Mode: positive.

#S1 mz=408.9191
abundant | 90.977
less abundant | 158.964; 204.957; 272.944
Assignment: Reads as inorganic or metal-containing ion. Elutes at 36 s.

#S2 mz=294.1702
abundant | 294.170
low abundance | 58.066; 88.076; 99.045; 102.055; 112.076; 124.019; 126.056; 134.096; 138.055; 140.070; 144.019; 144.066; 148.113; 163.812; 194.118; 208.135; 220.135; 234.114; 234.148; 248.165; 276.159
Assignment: The ion is C16H24NO4+. Elutes at 41 s.
Peak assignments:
58.066: C3H8N+
88.076: C4H10NO+
99.045: C5H7O2+
102.055: C4H8NO2+
112.076: C6H10NO+
126.056: C6H8NO2+
134.096: C9H12N+
138.055: C7H8NO2+
140.070: C7H10NO2+
144.066: C6H10NO3+
148.113: C10H14N+
194.118: C11H16NO2+
234.114: C13H16NO3+ (C3H8O lost)
248.165: C15H22NO2+ (CH2O2 lost)
294.170: C16H24NO4+ (precursor)

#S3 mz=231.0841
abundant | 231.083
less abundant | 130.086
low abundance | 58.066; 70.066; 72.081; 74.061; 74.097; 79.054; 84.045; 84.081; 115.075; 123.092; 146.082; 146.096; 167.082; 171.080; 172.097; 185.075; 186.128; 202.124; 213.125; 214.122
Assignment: By mass alone: 167.082 C8H11N2O2+, 123.092 C7H11N2+, 84.081 C5H10N+, 84.045 C4H6NO+, 79.054 C6H7+, 74.061 C3H8NO+, 72.081 C4H10N+, 70.066 C4H8N+, 58.066 C3H8N+. No confident formula. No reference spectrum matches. Elutes at 40 s.

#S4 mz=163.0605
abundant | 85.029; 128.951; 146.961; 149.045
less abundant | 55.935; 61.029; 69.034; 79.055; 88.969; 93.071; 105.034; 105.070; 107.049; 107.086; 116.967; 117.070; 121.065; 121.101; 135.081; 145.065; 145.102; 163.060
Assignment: Best ion formula, uncertain: C6H11O5+. A better scan would help confirm this. Elutes at 44 s.

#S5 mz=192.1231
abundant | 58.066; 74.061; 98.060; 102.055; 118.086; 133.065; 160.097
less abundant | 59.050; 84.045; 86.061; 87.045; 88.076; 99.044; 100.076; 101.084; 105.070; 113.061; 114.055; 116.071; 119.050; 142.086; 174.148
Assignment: Likely formula C8H17NO4 ([M+H]+, ion C8H18NO4+). Elutes at 38 s.
Peak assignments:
58.066: C3H8N+
59.050: C3H7O+
74.061: C3H8NO+
84.045: C4H6NO+
86.061: C4H8NO+
87.045: C4H7O2+
88.076: C4H10NO+
98.060: C5H8NO+ (C3H10O3 lost)
99.044: C5H7O2+ (C3H11NO2 lost)
100.076: C5H10NO+ (C3H8O3 lost)
102.055: C4H8NO2+ (C4H10O2 lost)
113.061: C6H9O2+ (C2H9NO2 lost)
114.055: C5H8NO2+ (C3H10O2 lost)
116.071: C5H10NO2+ (C3H8O2 lost)
118.086: C5H12NO2+ (C3H6O2 lost)
142.086: C7H12NO2+ (CH6O2 lost)
160.097: C7H14NO3+ (CH4O lost)

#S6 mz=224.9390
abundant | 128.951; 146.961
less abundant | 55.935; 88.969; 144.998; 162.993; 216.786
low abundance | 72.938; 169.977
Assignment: Reads as inorganic or metal-containing ion. Elutes at 47 s.

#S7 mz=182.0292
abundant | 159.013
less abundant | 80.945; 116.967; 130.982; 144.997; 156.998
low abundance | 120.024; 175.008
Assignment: Reads as inorganic or metal-containing ion. A better scan would help confirm this. Elutes at 44 s.

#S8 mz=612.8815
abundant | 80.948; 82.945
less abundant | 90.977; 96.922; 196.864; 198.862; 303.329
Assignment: Reads as inorganic or metal-containing ion. Elutes at 36 s.

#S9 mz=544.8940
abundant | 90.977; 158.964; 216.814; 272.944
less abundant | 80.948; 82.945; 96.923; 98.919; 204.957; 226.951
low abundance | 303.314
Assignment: Reads as inorganic or metal-containing ion. Elutes at 36 s.

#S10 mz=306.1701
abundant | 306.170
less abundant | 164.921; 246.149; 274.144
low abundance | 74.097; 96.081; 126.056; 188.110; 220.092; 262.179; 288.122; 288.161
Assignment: The ion is C17H24NO4+. A better scan would help confirm this. Elutes at 42 s.

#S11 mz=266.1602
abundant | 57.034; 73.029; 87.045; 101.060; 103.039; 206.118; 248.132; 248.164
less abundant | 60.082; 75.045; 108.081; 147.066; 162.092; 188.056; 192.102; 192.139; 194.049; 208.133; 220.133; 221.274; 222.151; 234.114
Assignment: Best ion formula, uncertain: C11H24NO6+. This spectrum alone may not be enough to confirm it. Elutes at 40 s.
Peak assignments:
57.034: C3H5O+
73.029: C3H5O2+
75.045: C3H7O2+
87.045: C4H7O2+
101.060: C5H9O2+
103.039: C4H7O3+
147.066: C6H11O4+
162.092: C10H12NO+

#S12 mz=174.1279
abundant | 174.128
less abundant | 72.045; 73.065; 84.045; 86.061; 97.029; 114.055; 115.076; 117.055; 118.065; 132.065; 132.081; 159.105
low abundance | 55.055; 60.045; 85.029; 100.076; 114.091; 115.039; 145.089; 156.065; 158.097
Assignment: [M+H]+ of C12H15N; best candidate, uncertain: 2,2,4-Trimethyl-1,2-dihydroquinoline, CC1=CC(C)(C)Nc2ccccc21. Elutes at 44 s.

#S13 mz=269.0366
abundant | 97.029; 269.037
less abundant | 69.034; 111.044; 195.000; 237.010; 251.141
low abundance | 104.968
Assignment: By mass alone: 69.034 C4H5O+. Formula candidates: C16H10ClO2+ 0.22; C15H10O3P+ 0.10. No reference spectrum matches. Elutes at 39 s.

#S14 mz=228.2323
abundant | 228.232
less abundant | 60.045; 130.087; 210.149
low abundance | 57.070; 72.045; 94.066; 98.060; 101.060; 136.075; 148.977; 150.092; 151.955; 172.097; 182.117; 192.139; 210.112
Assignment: The ion is C14H30NO+. A better scan would help confirm this. Elutes at 43 s.

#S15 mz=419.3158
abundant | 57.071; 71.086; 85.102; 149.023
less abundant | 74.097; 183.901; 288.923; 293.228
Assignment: Likely formula C26H42O4 ([M+H]+, ion C26H43O4+). Likely class: Benzene and substituted derivatives. Elutes at 42 s.
Candidates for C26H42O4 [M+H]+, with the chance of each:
Diisononyl phthalate, CC(C)CCCCCCOC(=O)c1ccccc1C(=O)OCCCCCCC(C)C 30%
Bis(3,5,5-trimethylhexyl) phthalate, CC(CCOC(=O)c1ccccc1C(=O)OCCC(C)CC(C)(C)C)CC(C)(C)C 5%
bis(2,4-dimethylheptyl) benzene-1,2-dicarboxylate, CCCC(C)CC(C)COC(=O)c1ccccc1C(=O)OCC(C)CC(C)CCC 3%
other 62%
Peak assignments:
57.071: C4H9+
71.086: C5H11+
85.102: C6H13+
149.023: C8H5O3+

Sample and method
Source given for the study: environmental samples
Instrument: Q Exactive HF
Preparation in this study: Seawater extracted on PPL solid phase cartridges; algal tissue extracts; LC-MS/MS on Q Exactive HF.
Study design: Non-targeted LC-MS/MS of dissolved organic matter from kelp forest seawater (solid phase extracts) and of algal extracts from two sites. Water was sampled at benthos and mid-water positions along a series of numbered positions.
Setting: kelp forest site 1
Extract: PPL solid phase extraction
Material: seawater dissolved organic matter
Water position: Benthos
Project: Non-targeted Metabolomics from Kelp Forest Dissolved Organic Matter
